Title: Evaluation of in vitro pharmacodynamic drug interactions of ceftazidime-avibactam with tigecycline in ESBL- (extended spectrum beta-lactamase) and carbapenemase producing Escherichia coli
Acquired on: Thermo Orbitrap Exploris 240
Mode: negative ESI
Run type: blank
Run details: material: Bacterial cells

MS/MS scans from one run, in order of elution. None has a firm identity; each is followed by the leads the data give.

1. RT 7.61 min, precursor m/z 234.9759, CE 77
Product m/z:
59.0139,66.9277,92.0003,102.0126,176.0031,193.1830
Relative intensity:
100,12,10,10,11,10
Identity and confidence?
Reads as inorganic or metal-containing ion. A better scan would help confirm this.

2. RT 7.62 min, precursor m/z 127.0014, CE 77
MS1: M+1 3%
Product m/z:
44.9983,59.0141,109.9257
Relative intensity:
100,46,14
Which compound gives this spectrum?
Likely salt cluster ion: C3H4O4Na-. A better scan would help confirm this.

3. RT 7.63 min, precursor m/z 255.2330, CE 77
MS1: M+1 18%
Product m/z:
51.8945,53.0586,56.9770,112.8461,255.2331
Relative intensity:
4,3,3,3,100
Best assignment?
Ion formula C16H31O2-; adduct and structure open. A better scan would help confirm this.

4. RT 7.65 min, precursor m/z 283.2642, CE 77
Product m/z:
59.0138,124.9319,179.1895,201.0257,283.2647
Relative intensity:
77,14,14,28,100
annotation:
C2H3O2-,-,-,-,C18H35O2- precursor
Identity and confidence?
C18H35O2-; most likely C18H36O2 as [M-H]-. No structure assigned. The spectrum may be mixed.
Candidates for C18H36O2 [M-H]-, with the chance of each: Palmityl acetate, CCCCCCCCCCCCCCCCOC(C)=O (25%); none of these (75%)

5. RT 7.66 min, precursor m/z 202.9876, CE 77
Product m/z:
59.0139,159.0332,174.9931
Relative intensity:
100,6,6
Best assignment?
Ranked ion formulas (unconfirmed): C3H9O6P2- (66% of fragment height). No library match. The spectrum may be mixed.

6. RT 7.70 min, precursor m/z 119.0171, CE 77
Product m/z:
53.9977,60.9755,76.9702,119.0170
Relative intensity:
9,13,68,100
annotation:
-,CHOS- (C3H6O lost),CHO2S- (C3H6 lost),C4H7O2S- precursor
What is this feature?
C4H7O2S-; most likely C4H8O2S as [M-H]-. No structure assigned.

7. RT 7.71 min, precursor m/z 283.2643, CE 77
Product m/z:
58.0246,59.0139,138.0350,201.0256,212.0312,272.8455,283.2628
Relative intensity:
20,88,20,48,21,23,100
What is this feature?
Ion formula C18H35O2-; adduct and structure open. The spectrum may be mixed.

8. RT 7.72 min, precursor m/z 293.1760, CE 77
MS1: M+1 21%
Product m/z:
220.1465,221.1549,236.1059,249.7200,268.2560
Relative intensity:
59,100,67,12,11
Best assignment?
Ranked ion formulas (unconfirmed): C17H25O4- (80% of fragment height). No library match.

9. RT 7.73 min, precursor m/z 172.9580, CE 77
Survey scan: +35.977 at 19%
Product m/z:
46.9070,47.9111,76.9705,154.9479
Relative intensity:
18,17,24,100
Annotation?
Reads as inorganic or metal-containing ion.

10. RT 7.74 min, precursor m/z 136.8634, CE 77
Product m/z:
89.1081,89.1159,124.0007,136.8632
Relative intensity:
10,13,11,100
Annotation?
Reads as inorganic or metal-containing ion. A better scan would help confirm this. The spectrum may be mixed.

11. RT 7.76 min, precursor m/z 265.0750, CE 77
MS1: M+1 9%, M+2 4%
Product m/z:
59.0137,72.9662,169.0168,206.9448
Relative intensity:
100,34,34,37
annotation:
C2H3O2-,-,C4H9O5S- (C6H8O lost),-
What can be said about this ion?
Tentative composition C10H17O6S-.

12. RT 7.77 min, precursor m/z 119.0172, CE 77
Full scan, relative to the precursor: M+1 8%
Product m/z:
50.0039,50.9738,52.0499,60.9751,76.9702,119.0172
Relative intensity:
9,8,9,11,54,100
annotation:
-,-,-,CHOS- (C3H6O lost),CHO2S- (C3H6 lost),C4H7O2S- precursor
What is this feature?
Tentative composition C4H7O2S-.

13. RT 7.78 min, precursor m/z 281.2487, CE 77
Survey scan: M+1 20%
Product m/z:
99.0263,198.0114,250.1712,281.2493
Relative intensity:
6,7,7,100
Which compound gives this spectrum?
Ion formula C18H33O2-; adduct and structure open. A better scan would help confirm this.

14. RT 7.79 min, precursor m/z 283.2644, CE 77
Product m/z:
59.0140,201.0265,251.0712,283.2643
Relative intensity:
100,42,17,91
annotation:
C2H3O2-,-,-,C18H35O2- precursor
What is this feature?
Tentative composition C18H35O2-. The spectrum may be mixed.
Candidates for C18H36O2 [M-H]-, with the chance of each: Palmityl acetate, CCCCCCCCCCCCCCCCOC(C)=O (25%); none of these (75%)

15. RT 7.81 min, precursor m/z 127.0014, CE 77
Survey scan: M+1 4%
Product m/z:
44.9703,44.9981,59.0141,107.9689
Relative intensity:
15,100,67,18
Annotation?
Likely salt cluster ion: C3H4O4Na-.

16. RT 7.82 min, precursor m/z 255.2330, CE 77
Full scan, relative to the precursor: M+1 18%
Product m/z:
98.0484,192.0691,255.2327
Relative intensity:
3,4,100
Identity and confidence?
Tentative composition C16H31O2-. A better scan would help confirm this.

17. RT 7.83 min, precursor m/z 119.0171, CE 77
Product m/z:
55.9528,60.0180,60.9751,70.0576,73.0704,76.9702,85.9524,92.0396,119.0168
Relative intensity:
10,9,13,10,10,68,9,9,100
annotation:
-,-,CHOS- (C3H6O lost),-,-,CHO2S- (C3H6 lost),-,-,C4H7O2S- precursor
Best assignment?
Tentative composition C4H7O2S-.

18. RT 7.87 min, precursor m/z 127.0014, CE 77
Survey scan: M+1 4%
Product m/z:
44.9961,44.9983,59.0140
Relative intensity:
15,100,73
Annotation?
Likely salt cluster ion: C3H4O4Na-.

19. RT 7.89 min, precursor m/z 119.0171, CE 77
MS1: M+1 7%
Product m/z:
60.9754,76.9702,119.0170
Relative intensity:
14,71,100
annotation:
CHOS- (C3H6O lost),CHO2S- (C3H6 lost),C4H7O2S- precursor
What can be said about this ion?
Tentative composition C4H7O2S-. Class: Sulfonyls.

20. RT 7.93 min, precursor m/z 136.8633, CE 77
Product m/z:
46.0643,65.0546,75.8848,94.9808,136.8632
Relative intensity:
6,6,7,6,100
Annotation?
Reads as inorganic or metal-containing ion. A better scan would help confirm this. The spectrum may be mixed.

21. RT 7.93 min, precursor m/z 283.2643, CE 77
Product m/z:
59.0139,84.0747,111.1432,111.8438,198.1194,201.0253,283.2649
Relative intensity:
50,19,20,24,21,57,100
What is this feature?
Tentative composition C18H35O2-. The spectrum may be mixed.

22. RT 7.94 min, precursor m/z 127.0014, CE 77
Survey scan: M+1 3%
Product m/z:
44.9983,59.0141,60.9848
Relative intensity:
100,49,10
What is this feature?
Likely salt cluster ion: C3H4O4Na-.

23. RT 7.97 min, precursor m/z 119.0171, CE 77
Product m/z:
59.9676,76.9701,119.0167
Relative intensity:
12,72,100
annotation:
-,CHO2S- (C3H6 lost),C4H7O2S- precursor
What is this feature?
Tentative composition C4H7O2S-. A better scan would help confirm this. The spectrum may be mixed.

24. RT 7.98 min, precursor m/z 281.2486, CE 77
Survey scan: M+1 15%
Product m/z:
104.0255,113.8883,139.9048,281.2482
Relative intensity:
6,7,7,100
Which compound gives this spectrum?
Tentative composition C18H33O2-.

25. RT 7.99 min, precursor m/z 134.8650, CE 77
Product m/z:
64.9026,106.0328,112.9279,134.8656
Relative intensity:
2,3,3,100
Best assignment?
Reads as inorganic or metal-containing ion. A better scan would help confirm this. The spectrum may be mixed.
